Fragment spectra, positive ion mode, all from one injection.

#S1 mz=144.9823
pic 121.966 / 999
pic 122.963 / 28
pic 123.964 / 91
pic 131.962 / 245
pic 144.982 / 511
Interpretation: Likely inorganic or metal-containing ion. Estimated probability 0.80. Elutes at 9.1 min.

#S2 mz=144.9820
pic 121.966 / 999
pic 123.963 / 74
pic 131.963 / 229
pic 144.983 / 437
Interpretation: Likely inorganic or metal-containing ion. Estimated probability 0.80. Elutes at 9.1 min.

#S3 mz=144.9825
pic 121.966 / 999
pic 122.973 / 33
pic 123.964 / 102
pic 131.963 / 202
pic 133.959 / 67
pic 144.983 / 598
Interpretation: Likely inorganic or metal-containing ion. Estimated probability 0.80. Elutes at 9.1 min.

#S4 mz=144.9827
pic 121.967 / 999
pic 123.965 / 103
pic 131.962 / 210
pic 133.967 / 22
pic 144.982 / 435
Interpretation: Ion formula probably C2H7ClO3P+. A better scan would help confirm this. Some main peaks are unassigned, so the spectrum may be mixed. Elutes at 9.1 min.

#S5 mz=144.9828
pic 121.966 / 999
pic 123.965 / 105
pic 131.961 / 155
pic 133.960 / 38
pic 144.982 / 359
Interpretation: Ion formula probably C2H7ClO3P+. A better scan would help confirm this. Some main peaks are unassigned, so the spectrum may be mixed. Elutes at 9.1 min.

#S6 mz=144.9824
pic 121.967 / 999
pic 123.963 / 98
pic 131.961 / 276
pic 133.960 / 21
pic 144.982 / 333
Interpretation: Likely inorganic or metal-containing ion. Estimated probability 0.80. Elutes at 9.1 min.

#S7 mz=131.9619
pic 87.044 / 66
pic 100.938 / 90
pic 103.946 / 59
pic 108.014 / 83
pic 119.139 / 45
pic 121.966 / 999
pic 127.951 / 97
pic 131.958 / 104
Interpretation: Likely inorganic or metal-containing ion. A better scan would help confirm this. Estimated probability 0.64. Elutes at 9.2 min.

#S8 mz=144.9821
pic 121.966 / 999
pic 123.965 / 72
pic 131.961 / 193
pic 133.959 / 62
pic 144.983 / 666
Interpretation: Likely inorganic or metal-containing ion. Estimated probability 0.80. Elutes at 9.2 min.

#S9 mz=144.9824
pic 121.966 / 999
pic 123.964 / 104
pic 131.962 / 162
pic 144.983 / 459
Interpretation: Likely inorganic or metal-containing ion. Estimated probability 0.80. Elutes at 9.2 min.

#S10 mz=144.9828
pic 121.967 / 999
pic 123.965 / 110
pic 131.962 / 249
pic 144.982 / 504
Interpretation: Likely inorganic or metal-containing ion. Estimated probability 0.80. Elutes at 9.2 min.

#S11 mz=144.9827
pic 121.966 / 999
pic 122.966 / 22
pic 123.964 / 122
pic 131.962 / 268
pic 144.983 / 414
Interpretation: Ion formula probably C5H2N2NaS+. A better scan would help confirm this. Some main peaks are unassigned, so the spectrum may be mixed. Elutes at 9.2 min.

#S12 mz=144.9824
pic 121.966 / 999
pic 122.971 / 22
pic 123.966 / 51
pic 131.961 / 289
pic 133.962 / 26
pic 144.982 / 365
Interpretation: Likely inorganic or metal-containing ion. Estimated probability 0.80. Elutes at 9.2 min.

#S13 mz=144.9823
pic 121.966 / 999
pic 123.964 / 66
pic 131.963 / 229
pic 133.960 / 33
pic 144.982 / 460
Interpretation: Likely inorganic or metal-containing ion. Estimated probability 0.80. Elutes at 9.2 min.

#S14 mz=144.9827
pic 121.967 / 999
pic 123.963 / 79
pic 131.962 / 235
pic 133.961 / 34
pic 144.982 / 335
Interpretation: Ion formula probably C5H2N2NaS+. A better scan would help confirm this. Some main peaks are unassigned, so the spectrum may be mixed. Elutes at 9.2 min.

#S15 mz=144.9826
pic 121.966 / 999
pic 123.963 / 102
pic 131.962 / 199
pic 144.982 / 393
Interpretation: Likely inorganic or metal-containing ion. Estimated probability 0.80. Elutes at 9.2 min.

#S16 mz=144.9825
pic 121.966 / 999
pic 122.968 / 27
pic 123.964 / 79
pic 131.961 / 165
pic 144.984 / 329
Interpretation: Likely inorganic or metal-containing ion. Estimated probability 0.80. Elutes at 9.3 min.

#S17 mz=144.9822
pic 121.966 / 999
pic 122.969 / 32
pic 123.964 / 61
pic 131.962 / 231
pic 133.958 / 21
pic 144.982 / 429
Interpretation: Likely inorganic or metal-containing ion. Estimated probability 0.80. Elutes at 9.3 min.

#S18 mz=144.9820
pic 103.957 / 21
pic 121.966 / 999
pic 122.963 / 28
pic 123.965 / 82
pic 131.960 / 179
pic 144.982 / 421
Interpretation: Likely inorganic or metal-containing ion. Estimated probability 0.80. Elutes at 9.3 min.

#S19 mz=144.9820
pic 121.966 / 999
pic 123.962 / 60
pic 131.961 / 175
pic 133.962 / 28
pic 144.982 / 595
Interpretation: Likely inorganic or metal-containing ion. Estimated probability 0.80. Elutes at 9.3 min.

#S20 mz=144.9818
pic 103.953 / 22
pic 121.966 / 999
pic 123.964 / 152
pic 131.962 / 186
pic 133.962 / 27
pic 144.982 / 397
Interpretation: Likely inorganic or metal-containing ion. Estimated probability 0.80. Elutes at 9.3 min.

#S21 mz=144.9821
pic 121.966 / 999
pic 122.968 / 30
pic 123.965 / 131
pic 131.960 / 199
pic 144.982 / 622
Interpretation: Likely inorganic or metal-containing ion. Estimated probability 0.80. Elutes at 9.3 min.

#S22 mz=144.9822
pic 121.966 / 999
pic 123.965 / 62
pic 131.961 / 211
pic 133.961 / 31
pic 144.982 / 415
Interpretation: Likely inorganic or metal-containing ion. Estimated probability 0.80. Elutes at 9.3 min.

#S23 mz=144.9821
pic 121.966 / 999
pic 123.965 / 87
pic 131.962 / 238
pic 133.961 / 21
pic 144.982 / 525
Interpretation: Likely inorganic or metal-containing ion. Estimated probability 0.80. Elutes at 9.3 min.

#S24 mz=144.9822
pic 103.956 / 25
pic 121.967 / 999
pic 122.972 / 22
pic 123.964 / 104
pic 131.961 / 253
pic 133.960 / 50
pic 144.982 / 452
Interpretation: Likely inorganic or metal-containing ion. Estimated probability 0.80. Elutes at 9.3 min.

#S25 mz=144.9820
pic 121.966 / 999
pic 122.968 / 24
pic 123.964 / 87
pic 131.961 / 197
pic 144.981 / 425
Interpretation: Likely inorganic or metal-containing ion. Estimated probability 0.80. Elutes at 9.3 min.

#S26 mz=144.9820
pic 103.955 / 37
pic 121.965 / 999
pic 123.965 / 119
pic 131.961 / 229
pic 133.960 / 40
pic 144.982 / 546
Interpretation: Likely inorganic or metal-containing ion. Estimated probability 0.80. Elutes at 9.4 min.

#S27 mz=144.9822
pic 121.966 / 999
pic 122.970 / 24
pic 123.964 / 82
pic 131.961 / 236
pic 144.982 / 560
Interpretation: Likely inorganic or metal-containing ion. Estimated probability 0.80. Elutes at 9.4 min.

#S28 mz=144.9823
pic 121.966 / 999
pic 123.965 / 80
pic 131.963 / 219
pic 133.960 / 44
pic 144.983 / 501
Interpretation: Likely inorganic or metal-containing ion. Estimated probability 0.80. Elutes at 9.4 min.

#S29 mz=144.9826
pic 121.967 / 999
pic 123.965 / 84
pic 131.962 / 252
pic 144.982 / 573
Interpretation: Ion formula probably C2H7ClO3P+. A better scan would help confirm this. Some main peaks are unassigned, so the spectrum may be mixed. Elutes at 9.4 min.

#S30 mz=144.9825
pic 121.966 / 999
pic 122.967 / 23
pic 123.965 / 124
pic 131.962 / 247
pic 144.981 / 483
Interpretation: Likely inorganic or metal-containing ion. Estimated probability 0.80. Elutes at 9.4 min.

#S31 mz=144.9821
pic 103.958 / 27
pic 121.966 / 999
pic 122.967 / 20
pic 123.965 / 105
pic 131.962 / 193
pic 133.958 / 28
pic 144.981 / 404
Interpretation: Likely inorganic or metal-containing ion. Estimated probability 0.80. Elutes at 9.4 min.

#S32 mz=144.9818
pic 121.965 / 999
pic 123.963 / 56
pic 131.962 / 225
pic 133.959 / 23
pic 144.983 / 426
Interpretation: Likely inorganic or metal-containing ion. Estimated probability 0.80. Elutes at 9.4 min.

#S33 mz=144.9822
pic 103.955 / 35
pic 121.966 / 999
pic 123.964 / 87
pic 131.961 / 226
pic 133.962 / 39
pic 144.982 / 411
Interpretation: Likely inorganic or metal-containing ion. Estimated probability 0.80. Elutes at 9.4 min.

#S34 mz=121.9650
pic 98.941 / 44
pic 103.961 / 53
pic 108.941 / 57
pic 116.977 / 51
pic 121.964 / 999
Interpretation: Likely inorganic or metal-containing ion. A better scan would help confirm this. Estimated probability 0.74. Elutes at 9.4 min.

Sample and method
Species: Citrus sinensis
Mass spectrometer: maXis 4G
This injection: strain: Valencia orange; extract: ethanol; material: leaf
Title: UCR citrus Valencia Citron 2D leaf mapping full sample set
